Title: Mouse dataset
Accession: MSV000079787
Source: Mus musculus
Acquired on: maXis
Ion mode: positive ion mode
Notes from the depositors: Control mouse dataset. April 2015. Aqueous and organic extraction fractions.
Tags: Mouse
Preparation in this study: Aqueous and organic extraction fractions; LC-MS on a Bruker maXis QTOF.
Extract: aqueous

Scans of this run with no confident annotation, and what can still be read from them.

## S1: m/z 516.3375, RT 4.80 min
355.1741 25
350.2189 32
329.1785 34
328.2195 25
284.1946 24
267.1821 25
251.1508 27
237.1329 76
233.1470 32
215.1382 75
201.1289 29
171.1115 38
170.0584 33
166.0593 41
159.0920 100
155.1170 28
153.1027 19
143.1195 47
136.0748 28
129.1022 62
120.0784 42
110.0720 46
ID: C24H46N5O7+; most likely C24H45N5O7 as [M+H]+. No structure assigned. Class: Carboxylic acids and derivatives. A better scan would help confirm this.

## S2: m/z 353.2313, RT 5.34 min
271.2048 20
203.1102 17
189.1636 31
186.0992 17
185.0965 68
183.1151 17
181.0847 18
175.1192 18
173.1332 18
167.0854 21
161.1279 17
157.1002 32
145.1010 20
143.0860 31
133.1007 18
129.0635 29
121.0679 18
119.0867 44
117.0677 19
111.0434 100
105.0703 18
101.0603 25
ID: Tentatively PGI2, CCCCCC(O)C=CC1C(O)CC2OC(=CCCCC(=O)O)CC21 (C20H32O5, [M+H]+).

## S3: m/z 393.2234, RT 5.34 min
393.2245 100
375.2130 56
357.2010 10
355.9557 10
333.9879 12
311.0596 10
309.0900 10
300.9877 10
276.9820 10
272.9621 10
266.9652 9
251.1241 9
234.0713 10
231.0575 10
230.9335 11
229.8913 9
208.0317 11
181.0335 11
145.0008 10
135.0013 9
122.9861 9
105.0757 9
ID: Best ion formula, uncertain: C20H34NaO6+.

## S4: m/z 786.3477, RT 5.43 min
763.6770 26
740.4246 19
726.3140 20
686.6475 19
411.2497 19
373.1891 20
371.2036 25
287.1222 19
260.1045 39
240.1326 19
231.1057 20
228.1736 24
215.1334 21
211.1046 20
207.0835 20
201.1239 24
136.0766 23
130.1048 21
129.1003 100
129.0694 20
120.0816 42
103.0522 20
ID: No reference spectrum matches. Formula: undetermined. By mass alone: 129.0694 C10H9+, 120.0816 C8H10N+. Often a marker: 120.0816 (phenylalanine immonium); isomers are possible.

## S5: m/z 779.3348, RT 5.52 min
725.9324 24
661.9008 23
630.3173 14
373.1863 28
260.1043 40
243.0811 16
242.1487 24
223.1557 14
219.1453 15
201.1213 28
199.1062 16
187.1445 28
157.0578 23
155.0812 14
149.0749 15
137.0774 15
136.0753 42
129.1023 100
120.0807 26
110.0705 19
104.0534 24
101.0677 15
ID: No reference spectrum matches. Formula: undetermined. By mass alone: 129.1023 C6H13N2O+, 120.0807 C8H10N+, 110.0705 C5H8N3+. Often a marker: 120.0807 (phenylalanine immonium), 110.0705 (histidine immonium); isomers are possible.

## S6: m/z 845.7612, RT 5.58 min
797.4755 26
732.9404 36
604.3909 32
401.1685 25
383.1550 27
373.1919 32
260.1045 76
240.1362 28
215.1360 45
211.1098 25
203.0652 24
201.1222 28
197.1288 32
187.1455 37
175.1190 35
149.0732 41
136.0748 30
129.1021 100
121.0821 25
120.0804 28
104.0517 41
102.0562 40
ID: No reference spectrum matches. Formula: undetermined. By mass alone: 120.0804 C8H10N+. Often a marker: 120.0804 (phenylalanine immonium); isomers are possible.

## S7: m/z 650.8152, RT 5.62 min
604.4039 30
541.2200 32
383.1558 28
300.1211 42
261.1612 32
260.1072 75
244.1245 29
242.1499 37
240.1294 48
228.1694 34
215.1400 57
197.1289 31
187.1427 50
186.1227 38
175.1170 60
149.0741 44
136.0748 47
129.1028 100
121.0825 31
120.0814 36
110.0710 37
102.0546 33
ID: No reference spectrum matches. Formula: undetermined. By mass alone: 129.1028 C6H13N2O+, 120.0814 C8H10N+, 102.0546 C4H8NO2+. Often a marker: 120.0814 (phenylalanine immonium); isomers are possible.

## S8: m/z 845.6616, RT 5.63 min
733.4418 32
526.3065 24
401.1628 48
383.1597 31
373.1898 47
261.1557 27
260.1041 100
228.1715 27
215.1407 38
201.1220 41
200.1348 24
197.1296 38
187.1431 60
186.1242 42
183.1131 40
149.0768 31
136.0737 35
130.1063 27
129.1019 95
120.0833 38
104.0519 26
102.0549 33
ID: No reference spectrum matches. Formula: undetermined. By mass alone: 102.0549 C4H8NO2+.

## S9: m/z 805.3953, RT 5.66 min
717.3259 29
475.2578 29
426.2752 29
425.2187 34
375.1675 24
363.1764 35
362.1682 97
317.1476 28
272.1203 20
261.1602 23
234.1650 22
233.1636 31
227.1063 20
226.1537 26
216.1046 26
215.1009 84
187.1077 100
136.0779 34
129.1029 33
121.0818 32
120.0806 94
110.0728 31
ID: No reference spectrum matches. Formula: undetermined. By mass alone: 129.1029 C6H13N2O+, 120.0806 C8H10N+. Often a marker: 120.0806 (phenylalanine immonium); isomers are possible.

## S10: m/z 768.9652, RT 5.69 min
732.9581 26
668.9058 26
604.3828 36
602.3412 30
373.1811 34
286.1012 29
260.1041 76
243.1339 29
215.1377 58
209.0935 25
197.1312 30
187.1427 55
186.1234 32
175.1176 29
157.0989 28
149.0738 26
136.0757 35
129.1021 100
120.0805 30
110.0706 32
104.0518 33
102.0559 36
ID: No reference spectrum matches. Formula: undetermined. By mass alone: 120.0805 C8H10N+, 110.0706 C5H8N3+. Often a marker: 120.0805 (phenylalanine immonium), 110.0706 (histidine immonium); isomers are possible.

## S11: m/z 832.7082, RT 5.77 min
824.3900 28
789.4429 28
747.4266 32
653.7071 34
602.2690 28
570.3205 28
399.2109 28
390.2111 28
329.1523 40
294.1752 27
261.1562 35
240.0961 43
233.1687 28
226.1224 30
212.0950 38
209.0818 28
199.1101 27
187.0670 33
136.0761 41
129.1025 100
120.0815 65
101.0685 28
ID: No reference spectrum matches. Formula: undetermined. By mass alone: 136.0761 C8H10NO+, 129.1025 C6H13N2O+, 120.0815 C8H10N+. Often a marker: 136.0761 (tyrosine immonium), 120.0815 (phenylalanine immonium); isomers are possible.

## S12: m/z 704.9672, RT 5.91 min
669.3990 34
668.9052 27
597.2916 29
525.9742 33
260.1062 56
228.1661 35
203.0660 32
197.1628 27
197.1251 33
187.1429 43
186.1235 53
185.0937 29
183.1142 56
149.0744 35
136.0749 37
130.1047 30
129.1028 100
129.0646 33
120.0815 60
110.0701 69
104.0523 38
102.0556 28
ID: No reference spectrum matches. Formula: undetermined. By mass alone: 129.1028 C6H13N2O+, 120.0815 C8H10N+, 102.0556 C4H8NO2+. Often a marker: 120.0815 (phenylalanine immonium); isomers are possible.

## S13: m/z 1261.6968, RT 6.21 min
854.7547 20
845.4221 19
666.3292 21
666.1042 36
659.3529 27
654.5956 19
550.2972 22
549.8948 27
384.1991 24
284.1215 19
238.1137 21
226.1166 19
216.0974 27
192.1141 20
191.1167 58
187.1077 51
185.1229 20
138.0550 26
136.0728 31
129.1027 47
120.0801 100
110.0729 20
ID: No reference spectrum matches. Formula: undetermined. By mass alone: 138.0550 C7H8NO2+, 129.1027 C6H13N2O+, 120.0801 C8H10N+. Often a marker: 120.0801 (phenylalanine immonium); isomers are possible.

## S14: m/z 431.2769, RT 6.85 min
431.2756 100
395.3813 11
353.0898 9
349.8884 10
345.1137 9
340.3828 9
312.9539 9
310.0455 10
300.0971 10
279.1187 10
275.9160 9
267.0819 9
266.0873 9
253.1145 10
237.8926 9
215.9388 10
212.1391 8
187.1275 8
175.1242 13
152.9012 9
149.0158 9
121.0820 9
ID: Best ion formula, uncertain: C24H40NaO5+. A better scan would help confirm this.

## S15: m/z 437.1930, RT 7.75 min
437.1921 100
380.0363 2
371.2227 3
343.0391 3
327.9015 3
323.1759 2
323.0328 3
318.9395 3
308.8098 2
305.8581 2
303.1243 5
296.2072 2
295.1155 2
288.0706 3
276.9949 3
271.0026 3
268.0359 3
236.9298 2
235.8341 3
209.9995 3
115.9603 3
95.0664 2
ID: Best ion formula, uncertain: C24H30NaO6+.

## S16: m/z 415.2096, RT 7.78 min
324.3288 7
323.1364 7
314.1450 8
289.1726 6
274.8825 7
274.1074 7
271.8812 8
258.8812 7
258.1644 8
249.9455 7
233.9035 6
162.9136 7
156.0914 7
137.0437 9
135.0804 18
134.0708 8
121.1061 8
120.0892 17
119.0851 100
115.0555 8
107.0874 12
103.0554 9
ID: [M+Na]+ of C22H32O6; a weak lead is CC(=O)OCC(=CC(=O)O)CCC1C(C=O)=CC(O)C2C(C)(C)CCCC12C or something close to it.
Ranked candidates for C22H32O6 [M+Na]+: 0.47 CC(=O)OCC(=CC(=O)O)CCC1C(C=O)=CC(O)C2C(C)(C)CCCC12C; 0.53 something else

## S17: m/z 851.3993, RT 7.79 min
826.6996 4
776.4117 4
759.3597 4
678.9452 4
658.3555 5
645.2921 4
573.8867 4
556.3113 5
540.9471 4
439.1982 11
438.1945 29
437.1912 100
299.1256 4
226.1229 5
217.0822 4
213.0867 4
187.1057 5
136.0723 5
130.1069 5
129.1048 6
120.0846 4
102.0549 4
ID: Best ion formula, uncertain: C48H60NaO12+. This ion alone may not settle the call.

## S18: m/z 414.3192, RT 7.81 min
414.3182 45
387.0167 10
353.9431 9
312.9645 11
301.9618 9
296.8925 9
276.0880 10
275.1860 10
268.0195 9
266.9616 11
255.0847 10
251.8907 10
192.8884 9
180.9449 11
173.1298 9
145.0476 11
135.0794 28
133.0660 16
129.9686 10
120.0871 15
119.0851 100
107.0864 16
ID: Best ion formula, uncertain: C23H44NO5+. A better scan would help confirm this.

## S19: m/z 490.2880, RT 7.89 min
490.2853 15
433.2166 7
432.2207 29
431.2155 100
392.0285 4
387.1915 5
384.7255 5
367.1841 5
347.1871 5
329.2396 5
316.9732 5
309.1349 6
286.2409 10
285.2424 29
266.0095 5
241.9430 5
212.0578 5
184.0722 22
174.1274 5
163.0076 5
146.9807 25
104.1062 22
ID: A weak lead: LPC 14:0, C22H46NO7P, [M+Na]+.

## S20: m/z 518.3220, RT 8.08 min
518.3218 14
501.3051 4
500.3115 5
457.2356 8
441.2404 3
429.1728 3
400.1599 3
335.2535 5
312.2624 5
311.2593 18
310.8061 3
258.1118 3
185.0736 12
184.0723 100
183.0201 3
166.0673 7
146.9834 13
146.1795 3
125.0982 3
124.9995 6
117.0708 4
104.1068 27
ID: Probably LPC 18:3, C26H48NO7P, as [M+H]+.

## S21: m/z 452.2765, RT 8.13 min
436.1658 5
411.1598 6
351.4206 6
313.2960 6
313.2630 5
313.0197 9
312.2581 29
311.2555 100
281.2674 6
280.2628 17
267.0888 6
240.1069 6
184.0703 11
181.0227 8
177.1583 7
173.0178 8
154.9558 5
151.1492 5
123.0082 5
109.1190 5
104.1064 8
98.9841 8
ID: Ion formula C21H43NO7P+; adduct and structure open. A better scan would help confirm this.

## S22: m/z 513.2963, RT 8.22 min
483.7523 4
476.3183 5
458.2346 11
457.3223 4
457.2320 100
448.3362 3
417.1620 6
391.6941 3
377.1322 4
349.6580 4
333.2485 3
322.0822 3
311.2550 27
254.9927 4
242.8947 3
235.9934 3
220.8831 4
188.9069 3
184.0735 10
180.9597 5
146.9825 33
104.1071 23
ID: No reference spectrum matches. Formula: undetermined. Losses from the precursor: C4H8 to 457.2320. By mass alone: 104.1071 C5H14NO+. Often a marker: 104.1071 (choline); isomers are possible.
